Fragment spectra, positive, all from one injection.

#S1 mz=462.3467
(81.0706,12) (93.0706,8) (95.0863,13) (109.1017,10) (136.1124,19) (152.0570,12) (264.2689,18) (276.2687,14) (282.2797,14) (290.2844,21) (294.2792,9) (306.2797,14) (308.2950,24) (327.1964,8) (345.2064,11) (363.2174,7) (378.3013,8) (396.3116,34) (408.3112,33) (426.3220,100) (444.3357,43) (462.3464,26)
Mass differences fit H2O to 444.3357. By mass alone: 136.1124 C9H14N+, 109.1017 C8H13+, 95.0863 C7H11+, 93.0706 C7H9+, 81.0706 C6H9+. Retention 8.4 min.

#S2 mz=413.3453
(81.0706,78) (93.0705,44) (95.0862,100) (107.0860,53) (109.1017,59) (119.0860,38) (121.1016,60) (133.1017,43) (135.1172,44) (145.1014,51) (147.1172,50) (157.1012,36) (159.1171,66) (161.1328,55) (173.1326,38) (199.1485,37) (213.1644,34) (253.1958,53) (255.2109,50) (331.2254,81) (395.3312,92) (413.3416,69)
By mass alone: 173.1326 C13H17+, 161.1328 C12H17+, 159.1171 C12H15+, 157.1012 C12H13+, 147.1172 C11H15+, 145.1014 C11H13+, 135.1172 C10H15+, 133.1017 C10H13+, 121.1016 C9H13+, 119.0860 C9H11+, 109.1017 C8H13+, 107.0860 C8H11+, 95.0862 C7H11+, 93.0705 C7H9+, 81.0706 C6H9+. Retention 8.0 min.

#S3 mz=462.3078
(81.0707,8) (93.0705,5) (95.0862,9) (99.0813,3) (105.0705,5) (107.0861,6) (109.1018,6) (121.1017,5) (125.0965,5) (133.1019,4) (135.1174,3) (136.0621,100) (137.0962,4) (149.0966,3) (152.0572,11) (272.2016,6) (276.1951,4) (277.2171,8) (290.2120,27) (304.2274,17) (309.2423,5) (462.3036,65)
By mass alone: 136.0621 C5H6N5+, 125.0965 C8H13O+, 109.1018 C8H13+, 107.0861 C8H11+, 95.0862 C7H11+, 93.0705 C7H9+, 81.0707 C6H9+. Ranked ion formulas (unconfirmed): C24H40N5O4+ (100% of fragment height). Retention 7.6 min.

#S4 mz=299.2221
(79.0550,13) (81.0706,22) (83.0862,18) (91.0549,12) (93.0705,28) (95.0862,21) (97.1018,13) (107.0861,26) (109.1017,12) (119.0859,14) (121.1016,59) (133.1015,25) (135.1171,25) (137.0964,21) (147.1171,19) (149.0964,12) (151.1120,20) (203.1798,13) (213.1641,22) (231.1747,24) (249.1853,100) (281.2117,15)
Tentatively the lipid FA 16:2;O2 methyl ester (C17H30O4, [M+H]+). (p = 0.53). Retention 7.7 min.
Peak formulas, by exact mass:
  79.0550: C6H7+
  81.0706: C6H9+
  83.0862: C6H11+
  91.0549: C7H7+
  93.0705: C7H9+
  95.0862: C7H11+
  97.1018: C7H13+
  107.0861: C8H11+
  109.1017: C8H13+
  119.0859: C9H11+
  121.1016: C9H13+
  133.1015: C10H13+
  135.1171: C10H15+
  137.0964: C9H13O+
  147.1171: C11H15+
  149.0964: C10H13O+
  151.1120: C10H15O+
  203.1798: C15H23+ loss of C2H8O4
  213.1641: C16H21+ loss of CH10O4
  231.1747: C16H23O+ loss of CH8O3
  249.1853: C16H25O2+ loss of CH6O2
  281.2117: C17H29O3+ loss of H2O

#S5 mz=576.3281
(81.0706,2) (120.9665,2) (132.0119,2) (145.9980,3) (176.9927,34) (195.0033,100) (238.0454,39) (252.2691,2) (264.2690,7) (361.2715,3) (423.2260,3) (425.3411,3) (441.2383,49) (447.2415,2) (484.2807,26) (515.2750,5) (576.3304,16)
Tentatively the lipid PS O-20:0 (C26H52NO9P, [M+Na]+). (p = 0.58). Retention 8.5 min.
Peak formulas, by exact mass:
  176.9927: C3H7NaO5P+
  195.0033: C3H9NaO6P+
  238.0454: C5H14NNaO6P+
  264.2690: C18H34N+
  441.2383: C21H39NaO6P+
  484.2807: C23H44NNaO6P+ loss of C3H8O3
  515.2750: C24H45NaO8P+ loss of C2H7NO
  576.3304: C26H52NNaO9P+ (precursor)

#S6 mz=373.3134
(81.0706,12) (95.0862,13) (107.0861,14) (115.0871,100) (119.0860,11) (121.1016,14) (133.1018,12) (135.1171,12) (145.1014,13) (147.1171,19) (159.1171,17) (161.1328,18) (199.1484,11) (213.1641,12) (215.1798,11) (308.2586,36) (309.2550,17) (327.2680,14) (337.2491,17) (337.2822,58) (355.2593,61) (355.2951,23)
Tentative composition C25H41O2+. Some main peaks are unassigned, so the spectrum may be mixed. Retention 7.7 min.

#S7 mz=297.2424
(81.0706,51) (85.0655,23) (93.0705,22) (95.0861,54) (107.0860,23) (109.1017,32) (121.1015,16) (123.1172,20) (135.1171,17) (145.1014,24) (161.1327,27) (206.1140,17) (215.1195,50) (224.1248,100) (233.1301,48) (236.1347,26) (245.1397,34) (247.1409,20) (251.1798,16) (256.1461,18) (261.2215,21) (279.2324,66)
Composition C18H33O3+; not identified further. (p = 1.00). Retention 8.1 min.
Peak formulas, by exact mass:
  81.0706: C6H9+
  85.0655: C5H9O+
  93.0705: C7H9+
  95.0861: C7H11+
  107.0860: C8H11+
  109.1017: C8H13+
  121.1015: C9H13+
  123.1172: C9H15+
  135.1171: C10H15+
  145.1014: C11H13+
  161.1327: C12H17+
  261.2215: C18H29O+ loss of 2 H2O
  279.2324: C18H31O2+ loss of H2O

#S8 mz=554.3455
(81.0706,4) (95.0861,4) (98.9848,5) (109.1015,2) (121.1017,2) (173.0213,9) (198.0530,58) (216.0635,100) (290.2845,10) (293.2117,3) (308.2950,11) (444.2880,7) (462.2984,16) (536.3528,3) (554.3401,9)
Ranked ion formulas (unconfirmed): C26H53NO9P+ (97% of fragment height). Top candidate: [M+H]+ of C26H52NO9P. Under C26H53NO9P+: main product ions: 462.2984 C23H45NO6P+, 444.2880 C23H43NO5P+, 308.2950 C20H38NO+, 290.2845 C20H36N+, 216.0635 C5H15NO6P+, 198.0530 C5H13NO5P+, 173.0213 C3H10O6P+, 98.9848 H4O4P+, 95.0861 C7H11+, 81.0706 C6H9+. Retention 8.5 min.

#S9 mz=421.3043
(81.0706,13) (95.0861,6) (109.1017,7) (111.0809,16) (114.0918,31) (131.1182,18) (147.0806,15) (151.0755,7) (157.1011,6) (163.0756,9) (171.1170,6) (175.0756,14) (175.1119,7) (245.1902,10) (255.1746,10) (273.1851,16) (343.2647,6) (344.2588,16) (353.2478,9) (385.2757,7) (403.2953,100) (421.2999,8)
C24H41N2O4+; most likely C24H40N2O4 as [M+H]+. No structure assigned. (p = 0.81). Retention 7.8 min.
Peak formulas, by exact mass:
  81.0706: C6H9+
  95.0861: C7H11+
  109.1017: C8H13+
  111.0809: C7H11O+
  114.0918: C6H12NO+
  131.1182: C6H15N2O+
  147.0806: C10H11O+
  151.0755: C9H11O2+
  157.1011: C12H13+
  163.0756: C10H11O2+
  171.1170: C13H15+
  175.0756: C11H11O2+
  175.1119: C12H15O+
  245.1902: C17H25O+
  273.1851: C18H25O2+
  343.2647: C23H35O2+ loss of CH6N2O2
  344.2588: C22H34NO2+ loss of C2H7NO2
  403.2953: C24H39N2O3+ loss of H2O

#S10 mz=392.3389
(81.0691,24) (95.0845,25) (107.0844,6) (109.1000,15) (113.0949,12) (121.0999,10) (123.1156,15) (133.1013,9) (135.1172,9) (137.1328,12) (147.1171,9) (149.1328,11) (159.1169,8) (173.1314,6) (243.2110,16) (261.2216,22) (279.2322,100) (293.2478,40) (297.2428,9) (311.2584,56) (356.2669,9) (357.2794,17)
Tentative composition C21H46NO5+. A better scan would help confirm this. (p = 0.51). Retention 7.9 min.
Peak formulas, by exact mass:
  81.0691: C6H9+
  133.1013: C10H13+
  135.1172: C10H15+
  137.1328: C10H17+
  147.1171: C11H15+
  149.1328: C11H17+
  159.1169: C12H15+
  261.2216: C18H29O+
  279.2322: C18H31O2+
  293.2478: C19H33O2+ loss of C2H13NO3
  297.2428: C18H33O3+ loss of C3H13NO2
  311.2584: C19H35O3+ loss of C2H11NO2

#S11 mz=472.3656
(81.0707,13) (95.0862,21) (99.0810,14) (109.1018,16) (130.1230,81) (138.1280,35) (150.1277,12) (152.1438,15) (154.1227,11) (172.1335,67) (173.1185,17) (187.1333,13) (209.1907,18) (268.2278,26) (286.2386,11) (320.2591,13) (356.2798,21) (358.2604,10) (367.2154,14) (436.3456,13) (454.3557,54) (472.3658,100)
Mass differences fit H2O to 454.3557, 2 H2O to 436.3456. Ranked ion formulas (unconfirmed): C26H50NO6+ (88% of fragment height). Top candidate: [M+H]+ of C26H49NO6. Under C26H50NO6+: peaks explained: 454.3557 C26H48NO5+, 358.2604 C19H36NO5+, 356.2798 C20H38NO4+, 286.2386 C16H32NO3+, 268.2278 C16H30NO2+, 209.1907 C14H25O+, 187.1333 C10H19O3+, 173.1185 C9H17O3+, 172.1335 C9H18NO2+, 154.1227 C9H16NO+, 152.1438 C10H18N+, 150.1277 C10H16N+, 138.1280 C9H16N+, 130.1230 C7H16NO+, 109.1018 C8H13+, 99.0810 C6H11O+, 95.0862 C7H11+, 81.0707 C6H9+. Retention 7.9 min.

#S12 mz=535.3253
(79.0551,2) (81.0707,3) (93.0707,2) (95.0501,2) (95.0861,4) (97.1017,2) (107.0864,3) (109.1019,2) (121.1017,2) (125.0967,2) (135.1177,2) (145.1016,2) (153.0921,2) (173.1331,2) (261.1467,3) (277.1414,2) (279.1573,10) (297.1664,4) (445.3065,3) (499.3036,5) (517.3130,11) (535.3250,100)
Mass differences fit 2 H2O to 499.3036. By mass alone: 173.1331 C13H17+, 153.0921 C9H13O2+, 145.1016 C11H13+, 135.1177 C10H15+, 125.0967 C8H13O+, 121.1017 C9H13+, 109.1019 C8H13+, 107.0864 C8H11+, 97.1017 C7H13+, 95.0861 C7H11+, 95.0501 C6H7O+, 93.0707 C7H9+, 81.0707 C6H9+, 79.0551 C6H7+. Retention 8.1 min.

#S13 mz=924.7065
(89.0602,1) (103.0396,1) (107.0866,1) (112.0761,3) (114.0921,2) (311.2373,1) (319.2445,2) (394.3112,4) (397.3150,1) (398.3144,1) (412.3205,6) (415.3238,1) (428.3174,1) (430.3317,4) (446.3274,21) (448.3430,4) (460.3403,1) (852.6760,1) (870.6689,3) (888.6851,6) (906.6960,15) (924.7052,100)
Mass differences fit H2O to 906.6960, 2 H2O to 888.6851. By mass alone: 114.0921 C6H12NO+, 112.0761 C6H10NO+. Retention 7.5 min.

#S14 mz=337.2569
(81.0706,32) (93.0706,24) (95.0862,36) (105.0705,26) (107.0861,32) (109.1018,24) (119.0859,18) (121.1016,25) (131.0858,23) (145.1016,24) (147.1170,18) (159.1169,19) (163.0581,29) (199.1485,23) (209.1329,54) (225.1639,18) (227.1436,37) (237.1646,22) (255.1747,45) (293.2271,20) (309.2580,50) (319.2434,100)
By mass alone: 147.1170 C11H15+, 131.0858 C10H11+, 121.1016 C9H13+, 119.0859 C9H11+, 109.1018 C8H13+, 107.0861 C8H11+, 105.0705 C8H9+, 95.0862 C7H11+, 93.0706 C7H9+, 81.0706 C6H9+. Retention 8.1 min.

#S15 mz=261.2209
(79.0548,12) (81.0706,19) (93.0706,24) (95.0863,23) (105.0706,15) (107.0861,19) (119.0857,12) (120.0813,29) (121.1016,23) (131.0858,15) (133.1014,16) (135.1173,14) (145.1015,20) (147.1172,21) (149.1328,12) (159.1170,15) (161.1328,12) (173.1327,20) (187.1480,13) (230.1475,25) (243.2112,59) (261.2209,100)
Mass differences fit H2O to 243.2112. By mass alone: 173.1327 C13H17+, 161.1328 C12H17+, 159.1170 C12H15+, 149.1328 C11H17+, 147.1172 C11H15+, 145.1015 C11H13+, 135.1173 C10H15+, 133.1014 C10H13+, 131.0858 C10H11+, 121.1016 C9H13+, 119.0857 C9H11+, 107.0861 C8H11+, 105.0706 C8H9+, 95.0863 C7H11+, 93.0706 C7H9+, 81.0706 C6H9+, 79.0548 C6H7+. Retention 7.7 min.

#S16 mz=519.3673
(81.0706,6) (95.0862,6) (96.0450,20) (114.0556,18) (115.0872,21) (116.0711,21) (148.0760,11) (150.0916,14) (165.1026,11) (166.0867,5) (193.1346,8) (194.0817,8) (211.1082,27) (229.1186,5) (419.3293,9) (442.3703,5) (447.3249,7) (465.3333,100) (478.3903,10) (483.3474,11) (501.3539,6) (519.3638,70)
Tentative composition C26H51N2O8+. A better scan would help confirm this. (p = 0.69). Retention 8.0 min.
Peak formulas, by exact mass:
  81.0706: C6H9+
  95.0862: C7H11+
  96.0450: C5H6NO+
  114.0556: C5H8NO2+
  115.0872: C5H11N2O+
  116.0711: C5H10NO2+
  148.0760: C9H10NO+
  150.0916: C9H12NO+
  165.1026: C9H13N2O+
  166.0867: C9H12NO2+
  193.1346: C11H17N2O+
  194.0817: C10H12NO3+
  211.1082: C10H15N2O3+
  229.1186: C10H17N2O4+
  419.3293: C25H43N2O3+
  447.3249: C26H43N2O4+ loss of H8O4
  465.3333: C26H45N2O5+ loss of 3 H2O
  501.3539: C26H49N2O7+ loss of H2O
  519.3638: C26H51N2O8+ (precursor)

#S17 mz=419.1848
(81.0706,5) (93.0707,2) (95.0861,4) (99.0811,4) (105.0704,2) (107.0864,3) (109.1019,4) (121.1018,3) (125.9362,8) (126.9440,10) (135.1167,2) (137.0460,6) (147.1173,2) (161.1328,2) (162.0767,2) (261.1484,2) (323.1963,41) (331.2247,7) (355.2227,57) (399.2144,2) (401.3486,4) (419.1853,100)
By mass alone: 137.0460 C5H5N4O+, 109.1019 C8H13+, 99.0811 C6H11O+, 95.0861 C7H11+, 81.0706 C6H9+. Retention 8.2 min.

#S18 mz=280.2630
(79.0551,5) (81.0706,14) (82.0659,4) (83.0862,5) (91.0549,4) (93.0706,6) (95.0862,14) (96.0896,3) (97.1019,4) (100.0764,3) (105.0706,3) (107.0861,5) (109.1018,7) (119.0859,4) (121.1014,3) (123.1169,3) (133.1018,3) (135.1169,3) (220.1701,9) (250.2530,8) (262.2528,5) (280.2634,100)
Tentatively the lipid SPB 18:2;O2 (C18H35NO2, [M+H-H2O]+). (p = 0.59). Retention 8.5 min.
Peak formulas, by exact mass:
  79.0551: C6H7+
  81.0706: C6H9+
  82.0659: C5H8N+
  83.0862: C6H11+
  91.0549: C7H7+
  93.0706: C7H9+
  95.0862: C7H11+
  97.1019: C7H13+
  100.0764: C5H10NO+
  105.0706: C8H9+
  107.0861: C8H11+
  109.1018: C8H13+
  119.0859: C9H11+
  121.1014: C9H13+
  123.1169: C9H15+
  133.1018: C10H13+
  135.1169: C10H15+
  250.2530: C17H32N+ loss of CH2O
  262.2528: C18H32N+ loss of H2O
  280.2634: C18H34NO+ (precursor)

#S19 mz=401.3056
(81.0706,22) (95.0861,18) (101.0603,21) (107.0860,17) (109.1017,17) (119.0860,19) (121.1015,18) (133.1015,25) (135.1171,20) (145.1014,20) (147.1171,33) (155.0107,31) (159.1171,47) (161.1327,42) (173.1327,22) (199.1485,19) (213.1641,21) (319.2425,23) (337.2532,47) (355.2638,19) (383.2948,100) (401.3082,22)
Tentatively CCOC(=O)CCC(C)C1CCC2C3C(O)C(O)C4CC(O)CCC4(C)C3CCC12C (C26H44O5, [M+H-2H2O]+). Class: Steroids and steroid derivatives. (p = 0.56). Retention 8.3 min.
Candidates, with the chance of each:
  CCOC(=O)CCC(C)C1CCC2C3C(O)C(O)C4CC(O)CCC4(C)C3CCC12C as [M+H-2H2O]+ 0.56
  CCOC(=O)CCC(C)C1CCC2C3C=CC4=CC(O)CCC4(C)C3CCC12C as [M+H]+ 0.04
  something else 0.40
Peak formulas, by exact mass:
  81.0706: C6H9+
  95.0861: C7H11+
  101.0603: C5H9O2+
  107.0860: C8H11+
  109.1017: C8H13+
  119.0860: C9H11+
  121.1015: C9H13+
  133.1015: C10H13+
  135.1171: C10H15+
  145.1014: C11H13+
  147.1171: C11H15+
  159.1171: C12H15+
  161.1327: C12H17+
  173.1327: C13H17+
  199.1485: C15H19+
  213.1641: C16H21+
  319.2425: C24H31+ loss of C2H10O3
  337.2532: C24H33O+ loss of C2H8O2
  355.2638: C24H35O2+ loss of C2H6O
  383.2948: C26H39O2+ loss of H2O
  401.3082: C26H41O3+ (precursor)

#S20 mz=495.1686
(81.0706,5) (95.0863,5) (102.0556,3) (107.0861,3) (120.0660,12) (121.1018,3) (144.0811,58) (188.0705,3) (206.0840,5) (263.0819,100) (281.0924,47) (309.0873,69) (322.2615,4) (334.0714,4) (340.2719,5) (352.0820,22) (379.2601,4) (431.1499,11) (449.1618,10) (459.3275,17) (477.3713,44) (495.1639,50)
By mass alone: 144.0811 C10H10N+, 120.0660 C4H10NO3+, 95.0863 C7H11+, 81.0706 C6H9+. Retention 7.5 min.

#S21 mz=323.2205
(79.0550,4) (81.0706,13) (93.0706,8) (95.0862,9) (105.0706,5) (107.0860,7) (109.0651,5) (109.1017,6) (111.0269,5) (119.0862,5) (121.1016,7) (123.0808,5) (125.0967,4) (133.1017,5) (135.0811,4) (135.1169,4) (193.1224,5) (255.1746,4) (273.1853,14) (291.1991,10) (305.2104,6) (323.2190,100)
Mass differences fit H2O to 305.2104. By mass alone: 135.1169 C10H15+, 135.0811 C9H11O+, 133.1017 C10H13+, 125.0967 C8H13O+, 123.0808 C8H11O+, 121.1016 C9H13+, 119.0862 C9H11+, 109.1017 C8H13+, 109.0651 C7H9O+, 107.0860 C8H11+, 105.0706 C8H9+, 95.0862 C7H11+, 93.0706 C7H9+, 81.0706 C6H9+, 79.0550 C6H7+. Retention 8.3 min.

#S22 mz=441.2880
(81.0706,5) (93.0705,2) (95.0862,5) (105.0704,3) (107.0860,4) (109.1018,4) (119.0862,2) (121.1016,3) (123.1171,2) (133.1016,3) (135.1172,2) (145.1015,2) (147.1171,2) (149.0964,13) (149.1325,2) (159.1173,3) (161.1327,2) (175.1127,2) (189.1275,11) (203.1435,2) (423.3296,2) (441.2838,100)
By mass alone: 161.1327 C12H17+, 159.1173 C12H15+, 149.1325 C11H17+, 149.0964 C10H13O+, 147.1171 C11H15+, 145.1015 C11H13+, 135.1172 C10H15+, 133.1016 C10H13+, 123.1171 C9H15+, 121.1016 C9H13+, 119.0862 C9H11+, 109.1018 C8H13+, 107.0860 C8H11+, 105.0704 C8H9+, 95.0862 C7H11+, 93.0705 C7H9+, 81.0706 C6H9+. Retention 7.6 min.

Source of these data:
Organism: Mus musculus
Acquired on: Q Exactive
Preparation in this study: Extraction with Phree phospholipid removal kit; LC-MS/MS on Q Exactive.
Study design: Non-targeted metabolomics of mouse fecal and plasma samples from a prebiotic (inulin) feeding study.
Material: feces
Extract: Phree phospholipid removal kit
Treatment: inulin prebiotic
Data set: Plasma and Fecal Samples
